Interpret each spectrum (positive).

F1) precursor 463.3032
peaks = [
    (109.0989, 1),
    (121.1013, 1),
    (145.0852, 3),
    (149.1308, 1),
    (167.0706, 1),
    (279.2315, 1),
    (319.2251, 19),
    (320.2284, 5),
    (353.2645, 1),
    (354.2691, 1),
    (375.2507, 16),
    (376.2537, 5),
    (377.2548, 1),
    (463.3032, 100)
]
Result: Tentative composition C25H44NaO6+. Retention 8.1 min.
Annotated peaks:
463.3032 C25H44NaO6+ (precursor)
375.2507 C21H36NaO4+
353.2645 C19H38NaO4+
319.2251 C20H31O3+
145.0852 C7H13O3+

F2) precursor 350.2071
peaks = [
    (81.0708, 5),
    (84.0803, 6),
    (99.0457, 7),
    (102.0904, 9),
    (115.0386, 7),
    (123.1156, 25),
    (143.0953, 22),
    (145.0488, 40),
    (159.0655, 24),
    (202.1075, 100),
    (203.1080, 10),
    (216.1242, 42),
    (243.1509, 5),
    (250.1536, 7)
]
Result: Likely formula C18H27N3O4 ([M+H]+, ion C18H28N3O4+). This scan alone may not settle the call. Retention 3.8 min.
Candidates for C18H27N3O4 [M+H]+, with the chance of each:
Leu-Ala-Phe, CC(C)CC(N)C(=O)NC(C)C(=O)NC(Cc1ccccc1)C(=O)O (0.05)
Ile-Ala-Phe, CCC(C)C(N)C(=O)NC(C)C(=O)NC(Cc1ccccc1)C(=O)O (0.05)
none of these (0.90)
Annotated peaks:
250.1536 C13H20N3O2+
202.1075 C9H16NO4+
159.0655 C7H11O4+
145.0488 C6H9O4+
123.1156 C9H15+
115.0386 C5H7O3+
102.0904 C5H12NO+
84.0803 C5H10N+

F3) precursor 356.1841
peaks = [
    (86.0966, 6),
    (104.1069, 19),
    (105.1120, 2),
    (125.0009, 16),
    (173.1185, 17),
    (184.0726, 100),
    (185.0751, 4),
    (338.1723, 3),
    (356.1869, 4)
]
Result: Probably LPC 6:0, C14H30NO7P, as [M+H]+. Retention 3.4 min.
Annotated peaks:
184.0726 C5H15NO4P+
104.1069 C5H14NO+
86.0966 C5H12N+

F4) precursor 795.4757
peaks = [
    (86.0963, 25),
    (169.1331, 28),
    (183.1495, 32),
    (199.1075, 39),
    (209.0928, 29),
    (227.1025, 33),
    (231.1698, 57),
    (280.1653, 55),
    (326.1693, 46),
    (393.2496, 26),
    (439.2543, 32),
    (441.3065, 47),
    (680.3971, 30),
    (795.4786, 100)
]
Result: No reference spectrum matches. No formula scored well. Small ions: 169.1331 C9H17N2O+, 86.0963 C5H12N+. Often a marker: 86.0963 (leucine or isoleucine immonium); isomers are possible. Retention 4.9 min.

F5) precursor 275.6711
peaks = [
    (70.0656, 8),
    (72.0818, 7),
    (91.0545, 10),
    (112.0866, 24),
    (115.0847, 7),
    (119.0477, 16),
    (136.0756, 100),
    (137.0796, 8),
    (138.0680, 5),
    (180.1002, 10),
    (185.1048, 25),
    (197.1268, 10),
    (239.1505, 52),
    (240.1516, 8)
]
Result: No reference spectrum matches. No formula scored well. Small ions: 70.0656 C4H8N+. Retention 3.4 min.

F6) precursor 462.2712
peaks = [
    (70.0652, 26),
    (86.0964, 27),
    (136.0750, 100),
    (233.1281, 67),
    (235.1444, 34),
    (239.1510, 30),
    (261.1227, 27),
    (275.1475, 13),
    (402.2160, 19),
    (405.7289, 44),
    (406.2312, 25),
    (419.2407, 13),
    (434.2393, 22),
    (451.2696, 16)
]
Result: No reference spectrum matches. No formula scored well. Losses from the precursor: C2H4 to 434.2393. Small ions: 136.0750 C8H10NO+, 86.0964 C5H12N+, 70.0652 C4H8N+. Often a marker: 136.0750 (tyrosine immonium), 86.0964 (leucine or isoleucine immonium), 70.0652 (proline immonium); isomers are possible. Retention 4.2 min.

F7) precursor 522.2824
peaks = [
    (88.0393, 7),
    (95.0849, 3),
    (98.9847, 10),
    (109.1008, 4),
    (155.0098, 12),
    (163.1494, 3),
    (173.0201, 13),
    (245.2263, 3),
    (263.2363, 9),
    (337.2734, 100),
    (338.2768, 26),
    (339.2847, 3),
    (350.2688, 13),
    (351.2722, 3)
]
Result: Probably LPS 18:2, C24H44NO9P, as [M+H]+. Retention 6.7 min.
Annotated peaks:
350.2688 C21H36NO3+
337.2734 C21H37O3+
263.2363 C18H31O+
173.0201 C3H10O6P+
155.0098 C3H8O5P+
98.9847 H4O4P+
88.0393 C3H6NO2+

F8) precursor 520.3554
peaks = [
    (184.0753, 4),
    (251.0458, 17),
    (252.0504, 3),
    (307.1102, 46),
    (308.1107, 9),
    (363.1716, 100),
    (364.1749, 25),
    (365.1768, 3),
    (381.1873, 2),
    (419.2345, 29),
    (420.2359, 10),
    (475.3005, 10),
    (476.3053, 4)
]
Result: [M+NH4]+ of C30H47O4P; best candidate, uncertain: bis(2,4-ditert-butylphenyl) ethyl phosphate, CCOP(=O)(Oc1ccc(C(C)(C)C)cc1C(C)(C)C)Oc1ccc(C(C)(C)C)cc1C(C)(C)C. Retention 8.2 min.
Candidates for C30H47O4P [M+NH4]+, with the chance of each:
bis(2,4-ditert-butylphenyl) ethyl phosphate, CCOP(=O)(Oc1ccc(C(C)(C)C)cc1C(C)(C)C)Oc1ccc(C(C)(C)C)cc1C(C)(C)C (0.67)
none of these (0.33)
Annotated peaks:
419.2345 C24H36O4P+
363.1716 C20H28O4P+
251.0458 C12H12O4P+
184.0753 C12H10NO+

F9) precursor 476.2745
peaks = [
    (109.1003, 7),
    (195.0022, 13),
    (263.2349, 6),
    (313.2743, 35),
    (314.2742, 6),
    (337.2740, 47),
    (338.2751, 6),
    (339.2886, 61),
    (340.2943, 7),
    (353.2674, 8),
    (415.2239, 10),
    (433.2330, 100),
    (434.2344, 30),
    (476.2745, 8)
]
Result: Tentatively the lipid LPE 16:0 (C21H44NO7P, [M+Na]+). Retention 7.0 min.
Annotated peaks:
476.2745 C21H44NNaO7P+ (precursor)
433.2330 C19H39NaO7P+
313.2743 C19H37O3+
263.2349 C16H32NaO+
195.0022 C3H9NaO6P+
109.1003 C8H13+

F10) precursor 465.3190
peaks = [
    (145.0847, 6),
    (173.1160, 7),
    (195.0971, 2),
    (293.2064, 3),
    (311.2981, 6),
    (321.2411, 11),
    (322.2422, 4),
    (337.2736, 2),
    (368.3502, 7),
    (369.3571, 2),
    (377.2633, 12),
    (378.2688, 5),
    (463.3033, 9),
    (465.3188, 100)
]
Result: Tentative composition C25H46NaO6+. Retention 8.5 min.

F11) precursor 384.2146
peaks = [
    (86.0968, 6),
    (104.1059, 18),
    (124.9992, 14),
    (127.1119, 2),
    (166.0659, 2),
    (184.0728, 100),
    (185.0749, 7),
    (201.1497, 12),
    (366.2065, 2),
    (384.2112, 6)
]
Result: Tentatively the lipid LPC 8:0 (C16H34NO7P, [M+H]+). Retention 4.5 min.
Annotated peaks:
384.2112 C16H35NO7P+ (precursor)
184.0728 C5H15NO4P+
124.9992 C2H6O4P+
104.1059 C5H14NO+
86.0968 C5H12N+

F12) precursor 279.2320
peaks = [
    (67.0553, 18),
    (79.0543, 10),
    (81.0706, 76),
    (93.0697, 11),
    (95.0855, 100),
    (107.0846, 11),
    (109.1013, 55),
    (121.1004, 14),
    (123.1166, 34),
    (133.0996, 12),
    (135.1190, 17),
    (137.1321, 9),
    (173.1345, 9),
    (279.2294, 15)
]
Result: Probably FA 18:3, C18H30O2, as [M+H]+. Retention 8.2 min.
Annotated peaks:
279.2294 C18H31O2+ (precursor)
137.1321 C10H17+
123.1166 C9H15+
121.1004 C9H13+
109.1013 C8H13+
107.0846 C8H11+
95.0855 C7H11+
93.0697 C7H9+
81.0706 C6H9+
79.0543 C6H7+

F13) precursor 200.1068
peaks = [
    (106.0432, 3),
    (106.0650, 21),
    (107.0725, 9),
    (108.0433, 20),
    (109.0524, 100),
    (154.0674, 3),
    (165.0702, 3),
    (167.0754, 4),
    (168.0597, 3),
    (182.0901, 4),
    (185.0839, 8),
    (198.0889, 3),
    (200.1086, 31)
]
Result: Tentatively 3-(4-methylanilino)phenol, Cc1ccc(Nc2cccc(O)c2)cc1 or a related isomer (C13H13NO, [M+H]+). Likely class: Benzene and substituted derivatives. Retention 5.6 min.
Annotated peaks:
200.1086 C13H14NO+ (precursor)
109.0524 C6H7NO+•
108.0433 C6H6NO+
106.0650 C7H8N+

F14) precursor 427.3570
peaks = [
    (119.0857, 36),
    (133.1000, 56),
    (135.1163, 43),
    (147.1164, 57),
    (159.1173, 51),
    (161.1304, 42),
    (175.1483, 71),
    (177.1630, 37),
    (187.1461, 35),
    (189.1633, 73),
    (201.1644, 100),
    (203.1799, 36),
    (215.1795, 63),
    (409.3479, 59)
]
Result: The ion is C29H47O2+. Retention 8.8 min.
Annotated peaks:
215.1795 C16H23+
203.1799 C15H23+
189.1633 C14H21+
177.1630 C13H21+
175.1483 C13H19+
159.1173 C12H15+
147.1164 C11H15+
135.1163 C10H15+
133.1000 C10H13+
119.0857 C9H11+

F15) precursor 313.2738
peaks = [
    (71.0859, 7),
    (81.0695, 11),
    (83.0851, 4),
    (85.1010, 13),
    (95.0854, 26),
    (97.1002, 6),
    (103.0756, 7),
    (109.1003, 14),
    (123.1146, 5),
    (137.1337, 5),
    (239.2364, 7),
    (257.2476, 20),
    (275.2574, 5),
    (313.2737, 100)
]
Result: The ion is C19H37O3+. Retention 8.3 min.
Annotated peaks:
313.2737 C19H37O3+ (precursor)
275.2574 C16H35O3+
257.2476 C16H33O2+
239.2364 C16H31O+
109.1003 C8H13+
103.0756 C5H11O2+
97.1002 C7H13+
95.0854 C7H11+
85.1010 C6H13+
83.0851 C6H11+
81.0695 C6H9+
71.0859 C5H11+

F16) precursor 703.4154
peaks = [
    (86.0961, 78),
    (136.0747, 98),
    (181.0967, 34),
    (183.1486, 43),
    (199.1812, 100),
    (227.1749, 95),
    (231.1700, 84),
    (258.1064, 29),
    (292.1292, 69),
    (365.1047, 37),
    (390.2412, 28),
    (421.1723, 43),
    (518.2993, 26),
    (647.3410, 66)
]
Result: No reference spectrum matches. No formula scored well. Small ions: 86.0961 C5H12N+. Often a marker: 86.0961 (leucine or isoleucine immonium); isomers are possible. Retention 5.1 min.

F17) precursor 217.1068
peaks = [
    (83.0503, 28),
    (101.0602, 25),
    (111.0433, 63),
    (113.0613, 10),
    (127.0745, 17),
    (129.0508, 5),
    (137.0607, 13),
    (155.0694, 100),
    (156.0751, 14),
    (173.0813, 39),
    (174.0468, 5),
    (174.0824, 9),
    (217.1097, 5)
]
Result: [M+H]+ of C10H16O5; best candidate, uncertain: Lactone G (AA-DEG), O=C1CCCCC(=O)OCCOCCO1. Retention 3.5 min.
Candidates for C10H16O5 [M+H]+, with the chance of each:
Lactone G (AA-DEG), O=C1CCCCC(=O)OCCOCCO1 (0.61)
none of these (0.39)
Annotated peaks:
173.0813 C8H13O4+
155.0694 C8H11O3+
127.0745 C7H11O2+
111.0433 C6H7O2+
101.0602 C5H9O2+

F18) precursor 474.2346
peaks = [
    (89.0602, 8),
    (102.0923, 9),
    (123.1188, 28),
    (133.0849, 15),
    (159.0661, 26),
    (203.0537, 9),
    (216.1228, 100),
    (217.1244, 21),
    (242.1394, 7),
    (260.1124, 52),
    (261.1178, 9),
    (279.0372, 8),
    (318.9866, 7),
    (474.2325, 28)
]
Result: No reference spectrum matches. No formula scored well. Small ions: 159.0661 C8H7N4+. Retention 3.6 min.

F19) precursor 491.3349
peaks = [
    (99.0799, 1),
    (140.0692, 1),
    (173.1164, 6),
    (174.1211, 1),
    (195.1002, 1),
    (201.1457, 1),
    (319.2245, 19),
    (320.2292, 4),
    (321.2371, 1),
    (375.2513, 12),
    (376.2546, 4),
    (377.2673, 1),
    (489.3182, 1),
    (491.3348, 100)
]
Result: Tentative composition C27H48NaO6+. Retention 8.6 min.
Annotated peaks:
491.3348 C27H48NaO6+ (precursor)
319.2245 C18H32NaO3+
173.1164 C9H17O3+

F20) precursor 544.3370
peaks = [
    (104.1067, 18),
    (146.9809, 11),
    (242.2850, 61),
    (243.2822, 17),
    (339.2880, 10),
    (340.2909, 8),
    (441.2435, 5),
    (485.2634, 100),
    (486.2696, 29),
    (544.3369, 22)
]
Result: Likely formula C26H52NO7P ([M+Na]+, ion C26H52NNaO7P+). Likely class: Glycerophospholipids. Retention 7.2 min.
Annotated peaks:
544.3369 C26H52NNaO7P+ (precursor)
485.2634 C23H43NaO7P+
339.2880 C21H39O3+
146.9809 C2H5NaO4P+
104.1067 C5H14NO+

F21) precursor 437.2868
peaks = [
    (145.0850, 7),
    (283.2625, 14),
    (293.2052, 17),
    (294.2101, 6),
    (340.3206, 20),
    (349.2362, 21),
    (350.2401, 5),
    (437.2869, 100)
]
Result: Tentative composition C23H42NaO6+. Retention 7.9 min.

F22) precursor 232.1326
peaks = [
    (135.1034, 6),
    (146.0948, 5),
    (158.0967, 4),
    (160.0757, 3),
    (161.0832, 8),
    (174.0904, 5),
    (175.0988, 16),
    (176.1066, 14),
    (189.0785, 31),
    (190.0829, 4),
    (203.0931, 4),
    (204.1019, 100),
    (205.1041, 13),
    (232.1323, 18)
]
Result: Likely formula C14H17NO2 ([M+H]+, ion C14H18NO2+). Retention 5.2 min.
Candidates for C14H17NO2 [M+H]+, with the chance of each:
6-ethoxy-2,2,4-trimethylquinolin-8-one, CCOC1=CC(=O)C2=NC(C)(C)C=C(C)C2=C1 (0.14)
none of these (0.86)
Annotated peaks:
232.1323 C14H18NO2+ (precursor)
204.1019 C12H14NO2+
189.0785 C11H11NO2+•
176.1066 C11H14NO+
175.0988 C11H13NO+•
174.0904 C11H12NO+

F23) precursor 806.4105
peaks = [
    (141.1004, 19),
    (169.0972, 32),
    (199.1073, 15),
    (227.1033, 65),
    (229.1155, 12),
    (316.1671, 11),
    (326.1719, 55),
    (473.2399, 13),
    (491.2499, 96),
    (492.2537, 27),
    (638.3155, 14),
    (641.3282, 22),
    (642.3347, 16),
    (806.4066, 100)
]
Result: Likely CC(N)C(=O)N1CCCC1C(=O)NC(Cc1ccccc1)C(=O)N1CCCC1C(=O)NC(CCC(=O)O)C(=O)NC(C(=O)NC(Cc1ccccc1)C(=O)O)C(C)C or a close isomer (C41H55N7O10, [M+H]+). Likely class: Carboxylic acids and derivatives. Retention 4.5 min.
Candidates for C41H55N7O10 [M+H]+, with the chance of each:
CC(N)C(=O)N1CCCC1C(=O)NC(Cc1ccccc1)C(=O)N1CCCC1C(=O)NC(CCC(=O)O)C(=O)NC(C(=O)NC(Cc1ccccc1)C(=O)O)C(C)C (0.74)
none of these (0.26)
Annotated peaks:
806.4066 C41H56N7O10+ (precursor)
642.3347 C32H46N6O8+•
641.3282 C32H45N6O8+
491.2499 C24H35N4O7+
326.1719 C16H20N7O+
227.1033 C11H11N6+
199.1073 C9H15N2O3+
169.0972 C8H13N2O2+

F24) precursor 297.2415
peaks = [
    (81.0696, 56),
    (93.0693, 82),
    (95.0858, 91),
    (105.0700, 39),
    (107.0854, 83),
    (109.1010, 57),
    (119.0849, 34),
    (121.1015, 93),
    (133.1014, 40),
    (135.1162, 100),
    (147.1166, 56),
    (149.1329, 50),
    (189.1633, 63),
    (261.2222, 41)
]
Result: Tentatively the lipid FA 18:2;O (C18H32O3, [M+H]+). Retention 7.3 min.
Annotated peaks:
149.1329 C11H17+
147.1166 C11H15+
135.1162 C10H15+
133.1014 C10H13+
121.1015 C9H13+
119.0849 C9H11+
109.1010 C8H13+
107.0854 C8H11+
105.0700 C8H9+
95.0858 C7H11+
93.0693 C7H9+
81.0696 C6H9+

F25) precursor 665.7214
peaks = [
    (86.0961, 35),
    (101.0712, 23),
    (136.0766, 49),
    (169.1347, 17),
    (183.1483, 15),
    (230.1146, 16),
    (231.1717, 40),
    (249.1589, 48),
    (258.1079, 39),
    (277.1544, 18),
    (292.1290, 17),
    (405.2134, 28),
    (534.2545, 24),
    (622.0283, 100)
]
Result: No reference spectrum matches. No formula scored well. Small ions: 101.0712 C4H9N2O+, 86.0961 C5H12N+. Often a marker: 86.0961 (leucine or isoleucine immonium); isomers are possible. Retention 5.0 min.

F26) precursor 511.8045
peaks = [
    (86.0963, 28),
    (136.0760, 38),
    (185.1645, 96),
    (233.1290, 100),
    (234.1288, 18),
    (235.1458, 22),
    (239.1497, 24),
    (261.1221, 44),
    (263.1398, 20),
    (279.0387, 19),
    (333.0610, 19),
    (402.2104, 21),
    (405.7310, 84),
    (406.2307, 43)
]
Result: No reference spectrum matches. No formula scored well. Small ions: 136.0760 C8H10NO+, 86.0963 C5H12N+. Often a marker: 136.0760 (tyrosine immonium), 86.0963 (leucine or isoleucine immonium); isomers are possible. Retention 4.3 min.

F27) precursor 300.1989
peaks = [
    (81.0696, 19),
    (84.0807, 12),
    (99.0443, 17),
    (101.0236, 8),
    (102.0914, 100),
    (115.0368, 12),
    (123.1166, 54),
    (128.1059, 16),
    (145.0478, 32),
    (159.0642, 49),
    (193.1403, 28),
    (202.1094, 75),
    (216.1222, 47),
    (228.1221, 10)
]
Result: Likely magnesium adduct ion: MgC12H31NO4Na+. Retention 3.6 min.

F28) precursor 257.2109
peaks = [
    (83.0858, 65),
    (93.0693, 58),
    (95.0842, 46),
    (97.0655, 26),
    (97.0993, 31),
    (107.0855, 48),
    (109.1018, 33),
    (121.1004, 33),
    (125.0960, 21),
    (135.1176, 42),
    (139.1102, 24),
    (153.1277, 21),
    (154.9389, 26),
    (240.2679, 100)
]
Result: Likely formula C15H28O3 ([M+H]+, ion C15H29O3+). Retention 6.9 min.

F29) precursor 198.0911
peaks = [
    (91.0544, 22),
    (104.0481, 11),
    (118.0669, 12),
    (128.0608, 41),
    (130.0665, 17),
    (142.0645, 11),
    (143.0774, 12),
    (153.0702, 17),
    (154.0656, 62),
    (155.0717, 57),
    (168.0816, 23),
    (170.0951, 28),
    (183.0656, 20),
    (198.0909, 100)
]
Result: Tentative composition C13H12NO+. The call may need more than this one scan. Retention 5.7 min.

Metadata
Source given for the study: food metagenome
Acquired on: maXis
Study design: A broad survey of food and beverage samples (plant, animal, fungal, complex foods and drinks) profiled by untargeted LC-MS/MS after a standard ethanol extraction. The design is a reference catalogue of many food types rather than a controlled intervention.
This injection: method: C18 reverse phase UHPLC, ESI positive, Bruker maXis impact HD; food category: beverage_nonalcoholic; material: beverage; extract: ethanol-water (9:1); setting: liquid
Dataset: GFOP - Food - Beverage - Data set 1
Repository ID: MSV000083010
